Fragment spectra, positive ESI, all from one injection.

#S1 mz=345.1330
55.018  4 / 89.060  24 <C4H9O2+> / 90.063  2 / 103.054  3 / 121.065  2 / 131.049  9 <C9H7O+> / 133.086  17 <C6H13O3+> / 134.089  2 / 137.060  100 <C8H9O2+> / 138.063  4 / 149.060  44 <C9H9O2+> / 161.060  3 / 175.075  3 / 177.112  4 / 179.070  3 / 191.070  6 <C11H11O3+> / 253.086  3 / 265.086  3 / 267.102  3 / 277.085  3 / 285.111  4 / 294.090  2 / 297.112  2 / 309.111  3 / 327.202  6
ID: Likely formula C19H20O6 ([M+H]+, ion C19H21O6+). (p = 0.82). Observed at 137 s.

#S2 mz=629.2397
107.049  11 <C7H7O+> / 119.049  4 <C8H7O+> / 137.060  100 <C8H9O2+> / 149.059  8 <C9H9O2+> / 151.075  6 <C9H11O2+> / 161.060  14 <C10H9O2+> / 163.075  5 <C10H11O2+> / 183.080  6 <C13H11O+> / 193.065  5 <C14H9O+> / 211.075  8 <C14H11O2+> / 221.059  11 <C15H9O2+> / 225.091  8 <C15H13O2+> / 237.091  8 <C16H13O2+> / 253.085  7 <C16H13O3+> / 255.101  6 <C16H15O3+> / 265.085  29 <C17H13O3+> / 267.101  10 <C17H15O3+> / 271.096  64 <C16H15O4+> / 277.086  6 <C18H13O3+> / 282.088  6 / 283.096  6 <C17H15O4+> / 285.112  32 <C17H17O4+> / 297.111  51 <C18H17O4+> / 309.111  11 <C19H17O4+> / 315.122  23 <C18H19O5+> / 321.112  5 <C20H17O4+> / 339.122  5 <C20H19O5+> / 445.162  4
ID: Ion formula probably C36H37O10+. (p = 0.53). Observed at 137 s.

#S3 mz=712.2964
107.049  6 <C7H7O+> / 135.044  6 <C8H7O2+> / 137.060  100 <C8H9O2+> / 149.060  12 <C9H9O2+> / 151.075  5 <C9H11O2+> / 161.059  8 <C10H9O2+> / 167.070  17 <C9H11O3+> / 183.081  5 <C13H11O+> / 211.075  5 <C14H11O2+> / 221.060  5 <C15H9O2+> / 263.070  5 <C17H11O3+> / 265.085  8 <C17H13O3+> / 271.096  70 <C16H15O4+> / 272.099  6 / 277.086  9 <C18H13O3+> / 283.097  6 <C17H15O4+> / 285.112  15 <C17H17O4+> / 295.096  5 <C18H15O4+> / 297.111  37 <C18H17O4+> / 309.111  16 <C19H17O4+> / 315.123  5 <C18H19O5+> / 321.111  7 <C20H17O4+> / 327.123  12 <C19H19O5+> / 339.124  8 <C20H19O5+> / 340.131  5 / 341.140  5 / 419.148  10 <C25H23O6+> / 431.146  5
ID: Likely formula C37H42O13 ([M+NH4]+, ion C37H46NO13+). (p = 0.80). Observed at 138 s.

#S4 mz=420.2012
55.018  5 <C3H3O+> / 57.070  5 <C4H9+> / 59.005  3 / 105.070  4 / 107.049  33 <C7H7O+> / 133.065  4 <C9H9O+> / 137.060  71 <C8H9O2+> / 147.044  24 <C9H7O2+> / 151.039  15 <C8H7O3+> / 151.075  5 <C9H11O2+> / 161.060  26 <C10H9O2+> / 162.066  4 / 179.070  100 <C10H11O3+> / 180.074  4 / 203.071  14 / 224.224  5 / 225.091  9 <C15H13O2+> / 231.064  4 <C13H11O4+> / 237.091  9
ID: Ion formula probably C22H30NO7+. (p = 0.61). Observed at 138 s.

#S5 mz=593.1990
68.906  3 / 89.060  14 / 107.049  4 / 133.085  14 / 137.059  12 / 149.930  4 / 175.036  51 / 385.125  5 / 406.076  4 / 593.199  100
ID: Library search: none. No confident formula. Small ions: 107.049 C7H7O+, 89.060 C4H9O2+. Observed at 141 s.

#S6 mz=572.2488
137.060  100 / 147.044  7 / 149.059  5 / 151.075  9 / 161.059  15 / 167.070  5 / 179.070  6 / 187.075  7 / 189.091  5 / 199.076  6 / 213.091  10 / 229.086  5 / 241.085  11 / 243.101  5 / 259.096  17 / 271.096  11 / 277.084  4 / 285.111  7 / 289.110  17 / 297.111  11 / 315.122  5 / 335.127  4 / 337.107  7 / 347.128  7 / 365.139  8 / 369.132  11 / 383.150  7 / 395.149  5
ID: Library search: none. Formula candidates: C30H38NO10+, score 0.33. Small ions: 151.075 C9H11O2+. Observed at 143 s.

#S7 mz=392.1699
57.070  11 <C4H9+> / 71.086  15 <C5H11+> / 121.028  4 <C7H5O2+> / 137.060  32 <C8H9O2+> / 149.023  100 <C8H5O3+> / 150.027  12 / 163.076  5 <C10H11O2+> / 167.033  7 <C8H7O4+> / 175.075  12 <C11H11O2+> / 181.086  4 / 187.074  3 / 189.091  4 <C12H13O2+> / 233.081  28 <C13H13O4+>
ID: [M+NH4]+ of C20H22O7; probably Nortrachelogenin, COc1cc(CC2COC(=O)C2(O)Cc2ccc(O)c(OC)c2)ccc1O or a near isomer. Class: Furanoid lignans. (p = 0.87). Observed at 144 s.
Ranked candidates for C20H22O7 [M+NH4]+: Nortrachelogenin, COc1cc(CC2COC(=O)C2(O)Cc2ccc(O)c(OC)c2)ccc1O: 12%; Hydroxymatairesinol, COc1cc(CC2C(=O)OCC2C(O)c2ccc(O)c(OC)c2)ccc1O: 5%; COc1ccc(CC2COC(=O)C2(O)Cc2ccc(O)c(OC)c2)cc1O (in silico): 4%; other: 79%

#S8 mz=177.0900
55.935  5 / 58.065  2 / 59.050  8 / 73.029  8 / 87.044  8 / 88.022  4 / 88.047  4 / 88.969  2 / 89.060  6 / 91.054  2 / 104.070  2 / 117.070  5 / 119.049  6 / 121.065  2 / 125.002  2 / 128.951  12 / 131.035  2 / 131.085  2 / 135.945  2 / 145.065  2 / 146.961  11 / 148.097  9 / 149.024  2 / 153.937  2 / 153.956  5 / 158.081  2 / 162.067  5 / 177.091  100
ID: Ion formula probably C11H13O2+. A better scan would help confirm this. Observed at 145 s.

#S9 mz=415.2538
73.029  13 <C3H5O2+> / 87.044  8 <C4H7O2+> / 89.060  100 <C4H9O2+> / 133.086  55 <C6H13O3+> / 137.059  10 <C8H9O2+> / 177.112  13 <C8H17O4+> / 233.078  6 / 243.102  3 / 273.111  11 / 397.165  7
ID: Tentatively Nonaethylene glycol, OCCOCCOCCOCCOCCOCCOCCOCCOCCO (C18H38O10, [M+H]+). (p = 0.64). Observed at 148 s.
Ranked candidates for C18H38O10 [M+H]+: Nonaethylene glycol, OCCOCCOCCOCCOCCOCCOCCOCCOCCO: 64%; other: 36%

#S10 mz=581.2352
111.042  7 <C4H8NaO2+> / 159.042  65 <C8H8NaO2+> / 175.036  3 <C8H8NaO3+> / 384.155  11 <C20H25NaO6+•> / 385.160  1 / 581.235  100 <precursor>
ID: Tentatively COc1cc(CC(CO)C(CO)Cc2ccc(OC(CO)C(O)c3ccc(O)c(OC)c3)c(OC)c2)ccc1O (C30H38O10, [M+Na]+). Class: Dibenzylbutane lignans. (p = 0.52). Observed at 149 s.
Ranked candidates for C30H38O10 [M+Na]+: COc1cc(CC(CO)C(CO)Cc2ccc(OC(CO)C(O)c3ccc(O)c(OC)c3)c(OC)c2)ccc1O: 52%; other: 48%

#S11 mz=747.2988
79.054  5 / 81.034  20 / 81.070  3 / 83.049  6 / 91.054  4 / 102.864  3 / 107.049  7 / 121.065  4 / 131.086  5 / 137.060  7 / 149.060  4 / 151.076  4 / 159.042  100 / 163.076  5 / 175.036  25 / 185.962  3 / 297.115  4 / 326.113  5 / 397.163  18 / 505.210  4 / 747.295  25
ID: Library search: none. No confident formula. Small ions: 131.086 C10H11+, 107.049 C7H7O+, 83.049 C5H7O+, 81.034 C5H5O+. Observed at 149 s.

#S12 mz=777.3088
159.042  100 <C8H8NaO2+> / 160.045  4 / 175.036  49 <C8H8NaO3+> / 204.076  4 / 220.071  3 / 356.123  5 / 384.154  4 / 397.162  18 <C21H26NaO6+> / 413.158  2 / 428.180  3 / 777.309  16 <precursor>
ID: Likely formula C40H50O14 ([M+Na]+, ion C40H50NaO14+). Another ion of the same compound would help confirm this. (p = 0.71). Observed at 150 s.

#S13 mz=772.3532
81.034  4 / 91.054  4 / 131.049  9 <C9H7O+> / 133.065  5 <C9H9O+> / 137.060  100 <C8H9O2+> / 138.063  5 / 151.075  22 <C9H11O2+> / 161.060  14 <C10H9O2+> / 163.075  20 <C10H11O2+> / 175.075  16 <C11H11O2+> / 187.075  5 <C12H11O2+> / 189.091  5 <C12H13O2+> / 203.071  4 / 203.106  4 / 237.091  4 <C16H13O2+> / 249.090  4 / 265.085  15 <C17H13O3+> / 277.085  13 <C18H13O3+> / 283.096  5 <C17H15O4+> / 285.111  6 / 287.127  4 <C17H19O4+> / 297.111  26 <C18H17O4+> / 299.127  4 / 309.111  14 <C19H17O4+> / 310.118  4 / 311.127  8 <C19H19O4+> / 327.122  8 <C19H19O5+> / 351.157  7
ID: Likely formula C40H50O14 ([M+NH4]+, ion C40H54NO14+). (p = 0.75). Observed at 150 s.
Ranked candidates for C40H50O14 [M+NH4]+: COc1cc(C(O)C(CO)Oc2ccc(CC(CO)C(CO)Cc3ccc(OC(CO)C(O)c4ccc(O)c(OC)c4)c(OC)c3)cc2OC)ccc1O: 13%; other: 87%

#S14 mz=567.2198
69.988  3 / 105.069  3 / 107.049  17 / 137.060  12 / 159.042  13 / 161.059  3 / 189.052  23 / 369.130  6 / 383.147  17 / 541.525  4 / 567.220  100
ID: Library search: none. Formula candidates: C29H36NaO10+, score 0.11. Small ions: 137.060 C8H9O2+, 107.049 C7H7O+, 105.069 C8H9+. Observed at 150 s.

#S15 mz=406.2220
74.097  4 <C4H12N+> / 89.060  3 / 107.050  10 <C7H7O+> / 137.060  31 <C8H9O2+> / 149.060  6 <C9H9O2+> / 151.075  100 <C9H11O2+> / 152.079  4 / 161.060  4 <C10H9O2+> / 163.075  18 <C10H11O2+> / 165.092  4 / 172.924  3 / 180.980  3 / 189.091  32 <C12H13O2+> / 207.102  6 <C12H15O3+> / 227.107  13 <C15H15O2+> / 249.092  5 / 253.123  5 / 255.101  27 / 281.118  6 / 285.112  18 / 287.127  70 <C17H19O4+> / 287.155  4 / 313.143  52 <C19H21O4+> / 314.147  5 / 331.153  99 <C19H23O5+> / 331.190  5 <C20H27O4+> / 332.157  4 / 347.098  3
ID: Ion formula probably C22H32NO6+. (p = 0.75). Observed at 152 s.

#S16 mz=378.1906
95.050  4 <C6H7O+> / 107.049  5 <C7H7O+> / 119.050  6 <C8H7O+> / 129.070  4 <C10H9+> / 137.059  33 <C8H9O2+> / 147.044  22 <C9H7O2+> / 148.048  4 / 149.060  13 <C9H9O2+> / 151.075  100 <C9H11O2+> / 153.055  6 <C8H9O3+> / 157.065  5 <C11H9O+> / 161.060  4 <C10H9O2+> / 163.075  20 <C10H11O2+> / 179.070  5 <C10H11O3+> / 183.066  14 <C9H11O4+> / 189.091  36 <C12H13O2+> / 207.103  6 / 227.107  13 <C15H15O2+> / 253.124  12 / 255.100  22 / 271.097  5 / 281.117  4 <C18H17O3+> / 285.112  22 <C17H17O4+> / 287.127  66 <C17H19O4+> / 288.132  5 / 313.107  6 / 313.141  46 / 331.153  55 <C19H23O5+>
ID: Tentatively Dihydrodehydrodiconiferyl alcohol, COc1cc(C2Oc3c(OC)cc(CCCO)cc3C2CO)ccc1O or a related isomer (C20H24O6, [M+NH4]+). (p = 0.61). Observed at 152 s.
Ranked candidates for C20H24O6 [M+NH4]+: Dihydrodehydrodiconiferyl alcohol, COc1cc(C2Oc3c(OC)cc(CCCO)cc3C2CO)ccc1O: 35%; COc1cc(C2Oc3c(OC)cc(C(O)C(C)O)cc3C2C)ccc1O: 6%; other: 59%

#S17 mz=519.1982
50.037  1 / 64.986  1 / 87.044  1 / 89.060  2 / 137.060  24 <C8H9O2+> / 147.044  1 / 149.873  1 / 151.040  1 / 151.076  1 / 161.060  2 <C10H9O2+> / 187.075  1 <C12H11O2+> / 229.086  1 <C14H13O3+> / 260.205  1 / 297.113  1 / 315.097  1 / 352.129  4 <C19H21NaO5+•> / 404.322  1 / 447.345  1 / 519.200  100 <precursor>
ID: Ion formula probably C28H32NaO8+. (p = 0.61). Observed at 154 s.

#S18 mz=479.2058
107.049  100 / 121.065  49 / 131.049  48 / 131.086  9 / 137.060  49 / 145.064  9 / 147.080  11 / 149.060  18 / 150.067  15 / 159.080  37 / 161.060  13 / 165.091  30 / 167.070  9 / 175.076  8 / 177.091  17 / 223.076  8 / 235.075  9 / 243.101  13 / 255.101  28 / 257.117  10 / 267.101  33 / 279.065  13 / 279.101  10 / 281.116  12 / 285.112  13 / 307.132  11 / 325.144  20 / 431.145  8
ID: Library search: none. Formula candidates: C28H31O7+, score 0.80. If C28H31O7+: assigned ions: 325.144 C20H21O4+, 307.132 C20H19O3+, 285.112 C17H17O4+, 281.116 C18H17O3+, 279.101 C18H15O3+, 279.065 C17H11O4+, 267.101 C17H15O3+, 257.117 C16H17O3+, 255.101 C16H15O3+, 243.101 C15H15O3+, 235.075 C16H11O2+, 223.076 C15H11O2+, 177.091 C11H13O2+, 175.076 C11H11O2+, 167.070 C9H11O3+, 165.091 C10H13O2+, 161.060 C10H9O2+, 159.080 C11H11O+, 149.060 C9H9O2+, 147.080 C10H11O+, 145.064 C10H9O+, 137.060 C8H9O2+, 131.086 C10H11+, 131.049 C9H7O+, 121.065 C8H9O+, 107.049 C7H7O+. Observed at 154 s.

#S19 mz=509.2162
107.049  6 <C7H7O+> / 121.065  10 <C8H9O+> / 131.049  26 <C9H7O+> / 131.086  6 <C10H11+> / 137.060  100 <C8H9O2+> / 149.060  25 <C9H9O2+> / 151.075  15 <C9H11O2+> / 159.080  17 <C11H11O+> / 161.059  31 <C10H9O2+> / 165.090  13 <C10H13O2+> / 175.075  13 <C11H11O2+> / 177.091  20 <C11H13O2+> / 189.092  4 / 249.090  6 <C17H13O2+> / 265.086  20 <C17H13O3+> / 277.086  6 <C18H13O3+> / 278.092  4 / 279.102  10 <C18H15O3+> / 283.096  10 <C17H15O4+> / 285.111  10 <C17H17O4+> / 297.112  16 <C18H17O4+> / 307.133  14 <C20H19O3+> / 309.111  10 <C19H17O4+> / 311.091  5 <C18H15O5+> / 325.107  9 <C19H17O5+> / 325.144  29 <C20H21O4+> / 337.106  10 <C20H17O5+> / 337.142  9
ID: Ion formula probably C29H33O8+. (p = 0.82). Observed at 156 s.

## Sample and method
Source given for the study: environmental samples
MS platform: Q Exactive
Preparation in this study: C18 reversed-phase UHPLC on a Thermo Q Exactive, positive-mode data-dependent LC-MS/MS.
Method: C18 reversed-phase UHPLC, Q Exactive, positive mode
Study: EMP 500 Metabolomics
Tags: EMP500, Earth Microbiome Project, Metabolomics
